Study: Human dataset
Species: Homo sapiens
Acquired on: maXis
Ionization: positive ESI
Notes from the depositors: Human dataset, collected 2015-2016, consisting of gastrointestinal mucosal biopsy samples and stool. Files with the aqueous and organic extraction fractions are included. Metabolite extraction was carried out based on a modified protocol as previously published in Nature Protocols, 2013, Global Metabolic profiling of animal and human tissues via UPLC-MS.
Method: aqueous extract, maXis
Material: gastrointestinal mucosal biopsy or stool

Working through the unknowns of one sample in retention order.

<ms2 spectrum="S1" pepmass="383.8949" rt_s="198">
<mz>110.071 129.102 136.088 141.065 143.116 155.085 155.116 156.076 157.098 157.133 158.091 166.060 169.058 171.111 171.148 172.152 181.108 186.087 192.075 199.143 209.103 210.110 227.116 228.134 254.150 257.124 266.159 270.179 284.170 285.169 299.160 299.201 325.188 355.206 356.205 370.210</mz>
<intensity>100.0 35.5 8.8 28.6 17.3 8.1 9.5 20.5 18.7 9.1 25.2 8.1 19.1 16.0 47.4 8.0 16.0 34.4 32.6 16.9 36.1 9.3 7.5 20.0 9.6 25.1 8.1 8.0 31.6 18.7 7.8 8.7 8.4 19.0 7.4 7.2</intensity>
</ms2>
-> By mass alone: 155.085 C12H11+.

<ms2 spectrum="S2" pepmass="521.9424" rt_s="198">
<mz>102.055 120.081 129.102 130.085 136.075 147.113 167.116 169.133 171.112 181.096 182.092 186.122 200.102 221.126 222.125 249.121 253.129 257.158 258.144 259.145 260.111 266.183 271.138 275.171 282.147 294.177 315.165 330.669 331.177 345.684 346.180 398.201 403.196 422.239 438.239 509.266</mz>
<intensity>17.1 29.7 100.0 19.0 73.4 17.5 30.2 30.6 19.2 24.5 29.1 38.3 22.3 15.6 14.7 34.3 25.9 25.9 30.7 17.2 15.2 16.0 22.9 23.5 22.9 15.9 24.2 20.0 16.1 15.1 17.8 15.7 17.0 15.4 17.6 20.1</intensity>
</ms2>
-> By mass alone: 102.055 C4H8NO2+.

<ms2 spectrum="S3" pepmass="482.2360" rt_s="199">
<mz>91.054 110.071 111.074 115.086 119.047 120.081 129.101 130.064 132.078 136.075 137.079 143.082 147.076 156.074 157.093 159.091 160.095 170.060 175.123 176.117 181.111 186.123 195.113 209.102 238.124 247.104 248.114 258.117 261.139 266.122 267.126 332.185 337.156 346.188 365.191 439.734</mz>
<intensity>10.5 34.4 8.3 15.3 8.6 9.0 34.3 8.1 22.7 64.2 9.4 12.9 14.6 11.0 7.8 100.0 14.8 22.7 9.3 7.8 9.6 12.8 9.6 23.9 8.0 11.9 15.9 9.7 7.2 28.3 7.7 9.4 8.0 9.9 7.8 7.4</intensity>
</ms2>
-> By mass alone: 115.086 C5H11N2O+, 91.054 C7H7+.

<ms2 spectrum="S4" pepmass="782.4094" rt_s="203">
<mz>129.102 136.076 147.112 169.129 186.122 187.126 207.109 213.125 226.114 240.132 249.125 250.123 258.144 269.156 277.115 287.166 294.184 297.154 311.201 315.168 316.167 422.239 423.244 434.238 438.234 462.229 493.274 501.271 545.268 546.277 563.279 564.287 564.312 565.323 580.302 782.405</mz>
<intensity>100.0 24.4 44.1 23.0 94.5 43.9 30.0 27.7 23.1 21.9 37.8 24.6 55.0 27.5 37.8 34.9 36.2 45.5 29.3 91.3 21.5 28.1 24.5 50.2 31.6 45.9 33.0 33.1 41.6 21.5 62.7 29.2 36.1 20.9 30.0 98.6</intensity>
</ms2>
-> By mass alone: 136.076 C8H10NO+.

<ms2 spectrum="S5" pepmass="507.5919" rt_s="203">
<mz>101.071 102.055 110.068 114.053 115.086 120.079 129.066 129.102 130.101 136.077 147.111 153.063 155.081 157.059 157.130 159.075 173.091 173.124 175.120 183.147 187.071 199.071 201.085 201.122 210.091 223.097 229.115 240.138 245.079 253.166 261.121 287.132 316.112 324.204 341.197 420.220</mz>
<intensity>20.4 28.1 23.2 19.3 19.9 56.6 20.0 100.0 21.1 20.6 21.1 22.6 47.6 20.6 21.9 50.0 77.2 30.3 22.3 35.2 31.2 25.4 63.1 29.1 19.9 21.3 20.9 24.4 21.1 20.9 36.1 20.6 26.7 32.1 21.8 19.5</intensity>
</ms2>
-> By mass alone: 115.086 C5H11N2O+, 102.055 C4H8NO2+, 101.071 C4H9N2O+.

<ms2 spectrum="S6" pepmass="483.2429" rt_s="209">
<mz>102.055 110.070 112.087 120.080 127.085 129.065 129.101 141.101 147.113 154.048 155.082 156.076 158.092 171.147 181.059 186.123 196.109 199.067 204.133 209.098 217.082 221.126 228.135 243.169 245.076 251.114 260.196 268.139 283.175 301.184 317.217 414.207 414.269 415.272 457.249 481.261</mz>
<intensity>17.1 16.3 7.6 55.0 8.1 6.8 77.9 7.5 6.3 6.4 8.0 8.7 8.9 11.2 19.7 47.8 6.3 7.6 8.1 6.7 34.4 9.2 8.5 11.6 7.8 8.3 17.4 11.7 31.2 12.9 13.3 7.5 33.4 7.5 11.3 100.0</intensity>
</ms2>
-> By mass alone: 102.055 C4H8NO2+.

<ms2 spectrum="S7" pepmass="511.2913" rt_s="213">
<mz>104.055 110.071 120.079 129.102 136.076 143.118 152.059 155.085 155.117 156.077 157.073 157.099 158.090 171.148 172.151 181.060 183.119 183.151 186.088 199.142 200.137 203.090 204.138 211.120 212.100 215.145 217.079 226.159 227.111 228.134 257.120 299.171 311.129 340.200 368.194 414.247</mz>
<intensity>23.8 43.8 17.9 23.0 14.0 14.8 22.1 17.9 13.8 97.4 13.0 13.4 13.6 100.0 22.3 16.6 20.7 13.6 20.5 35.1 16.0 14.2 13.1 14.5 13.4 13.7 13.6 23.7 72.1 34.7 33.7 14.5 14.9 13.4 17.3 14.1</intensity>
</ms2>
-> By mass alone: 155.085 C12H11+, 143.118 C7H15N2O+, 136.076 C8H10NO+.

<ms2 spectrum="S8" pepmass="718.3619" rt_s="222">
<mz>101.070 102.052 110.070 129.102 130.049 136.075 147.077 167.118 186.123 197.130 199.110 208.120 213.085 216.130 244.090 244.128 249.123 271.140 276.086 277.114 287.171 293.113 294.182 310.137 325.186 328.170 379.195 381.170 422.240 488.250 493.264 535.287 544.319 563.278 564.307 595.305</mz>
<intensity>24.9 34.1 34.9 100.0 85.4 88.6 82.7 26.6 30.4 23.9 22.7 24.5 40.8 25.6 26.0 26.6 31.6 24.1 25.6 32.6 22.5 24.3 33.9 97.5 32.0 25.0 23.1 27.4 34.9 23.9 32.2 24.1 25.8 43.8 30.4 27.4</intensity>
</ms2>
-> By mass alone: 130.049 C5H8NO3+, 101.070 C4H9N2O+.

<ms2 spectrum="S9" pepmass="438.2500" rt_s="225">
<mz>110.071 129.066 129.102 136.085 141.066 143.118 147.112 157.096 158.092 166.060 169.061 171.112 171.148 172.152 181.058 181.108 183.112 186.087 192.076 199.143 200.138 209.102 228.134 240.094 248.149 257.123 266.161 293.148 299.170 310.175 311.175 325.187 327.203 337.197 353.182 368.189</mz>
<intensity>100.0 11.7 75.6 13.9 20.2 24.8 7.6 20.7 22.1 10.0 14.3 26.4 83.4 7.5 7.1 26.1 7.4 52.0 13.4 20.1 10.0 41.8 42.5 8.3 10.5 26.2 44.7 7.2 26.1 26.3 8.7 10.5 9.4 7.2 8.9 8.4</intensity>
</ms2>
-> No annotation.

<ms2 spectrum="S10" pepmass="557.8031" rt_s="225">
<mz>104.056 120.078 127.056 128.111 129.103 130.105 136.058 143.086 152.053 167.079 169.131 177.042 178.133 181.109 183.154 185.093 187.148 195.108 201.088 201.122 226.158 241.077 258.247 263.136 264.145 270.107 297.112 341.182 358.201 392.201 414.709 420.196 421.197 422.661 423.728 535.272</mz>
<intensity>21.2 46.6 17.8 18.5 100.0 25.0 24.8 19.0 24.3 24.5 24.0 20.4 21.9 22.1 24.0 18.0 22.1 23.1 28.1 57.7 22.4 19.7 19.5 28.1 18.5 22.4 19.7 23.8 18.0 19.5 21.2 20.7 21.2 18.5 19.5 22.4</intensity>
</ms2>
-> By mass alone: 143.086 C11H11+.

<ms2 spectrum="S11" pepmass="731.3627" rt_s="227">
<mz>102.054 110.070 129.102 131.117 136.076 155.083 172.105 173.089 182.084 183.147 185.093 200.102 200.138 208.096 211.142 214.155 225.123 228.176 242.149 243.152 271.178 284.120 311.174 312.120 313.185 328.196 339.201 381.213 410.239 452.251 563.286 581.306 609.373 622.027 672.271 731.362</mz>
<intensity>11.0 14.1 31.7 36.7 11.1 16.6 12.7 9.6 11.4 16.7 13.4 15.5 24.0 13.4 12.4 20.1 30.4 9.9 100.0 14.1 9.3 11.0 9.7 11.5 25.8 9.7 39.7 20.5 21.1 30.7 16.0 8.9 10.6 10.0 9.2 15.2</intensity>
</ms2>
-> By mass alone: 136.076 C8H10NO+, 102.054 C4H8NO2+.

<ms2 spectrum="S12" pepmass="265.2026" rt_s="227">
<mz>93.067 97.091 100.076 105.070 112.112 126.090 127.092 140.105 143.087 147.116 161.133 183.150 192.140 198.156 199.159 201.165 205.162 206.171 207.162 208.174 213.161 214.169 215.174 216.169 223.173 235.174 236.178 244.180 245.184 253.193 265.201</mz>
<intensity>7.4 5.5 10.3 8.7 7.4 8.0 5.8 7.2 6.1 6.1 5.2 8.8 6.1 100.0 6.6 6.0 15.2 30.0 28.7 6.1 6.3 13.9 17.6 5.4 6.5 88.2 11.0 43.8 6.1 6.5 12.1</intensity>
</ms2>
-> By mass alone: 112.112 C7H14N+, 100.076 C5H10NO+.

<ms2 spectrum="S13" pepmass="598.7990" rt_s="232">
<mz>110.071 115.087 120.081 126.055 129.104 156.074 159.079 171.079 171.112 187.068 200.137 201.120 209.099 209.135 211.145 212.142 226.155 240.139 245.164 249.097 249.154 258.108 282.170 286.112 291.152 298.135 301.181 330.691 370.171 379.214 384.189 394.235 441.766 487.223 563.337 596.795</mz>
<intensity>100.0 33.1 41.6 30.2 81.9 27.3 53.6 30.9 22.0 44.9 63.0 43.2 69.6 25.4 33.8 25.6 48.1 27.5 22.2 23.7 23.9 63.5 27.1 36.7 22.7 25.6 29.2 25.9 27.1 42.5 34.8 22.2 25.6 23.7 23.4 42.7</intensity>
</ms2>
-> By mass alone: 115.087 C5H11N2O+.

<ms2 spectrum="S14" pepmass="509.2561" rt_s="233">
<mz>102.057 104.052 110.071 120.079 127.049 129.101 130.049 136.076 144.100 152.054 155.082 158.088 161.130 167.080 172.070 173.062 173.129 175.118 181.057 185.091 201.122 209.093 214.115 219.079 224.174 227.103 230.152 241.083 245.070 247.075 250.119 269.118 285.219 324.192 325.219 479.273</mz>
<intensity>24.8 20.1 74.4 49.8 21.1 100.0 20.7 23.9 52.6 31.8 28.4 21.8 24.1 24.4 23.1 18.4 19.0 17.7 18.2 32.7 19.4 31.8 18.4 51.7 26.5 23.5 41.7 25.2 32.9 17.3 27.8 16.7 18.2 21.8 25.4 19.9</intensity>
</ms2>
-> By mass alone: 172.070 C6H10N3O3+, 130.049 C5H8NO3+.

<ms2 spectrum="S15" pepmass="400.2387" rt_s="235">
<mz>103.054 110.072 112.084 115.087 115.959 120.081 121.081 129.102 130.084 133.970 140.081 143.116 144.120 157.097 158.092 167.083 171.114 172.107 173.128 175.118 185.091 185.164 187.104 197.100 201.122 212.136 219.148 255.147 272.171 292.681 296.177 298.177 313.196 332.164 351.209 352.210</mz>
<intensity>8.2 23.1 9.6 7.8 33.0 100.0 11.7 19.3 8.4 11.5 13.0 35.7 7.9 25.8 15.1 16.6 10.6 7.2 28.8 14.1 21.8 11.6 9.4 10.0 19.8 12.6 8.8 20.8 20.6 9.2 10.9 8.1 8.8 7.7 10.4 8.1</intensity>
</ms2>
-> By mass alone: 115.087 C5H11N2O+, 103.054 C8H7+.

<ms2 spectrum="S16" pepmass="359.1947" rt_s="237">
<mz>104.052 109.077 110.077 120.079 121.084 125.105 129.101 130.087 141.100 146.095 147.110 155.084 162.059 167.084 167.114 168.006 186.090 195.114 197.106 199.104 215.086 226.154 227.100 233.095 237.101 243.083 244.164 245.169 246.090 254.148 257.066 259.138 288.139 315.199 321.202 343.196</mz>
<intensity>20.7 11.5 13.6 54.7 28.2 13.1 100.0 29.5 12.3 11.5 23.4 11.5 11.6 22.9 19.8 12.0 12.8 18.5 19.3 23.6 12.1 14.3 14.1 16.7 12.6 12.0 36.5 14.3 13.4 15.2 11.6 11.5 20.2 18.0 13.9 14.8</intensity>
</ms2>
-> By mass alone: 130.087 C6H12NO2+, 121.084 C5H13O3+.
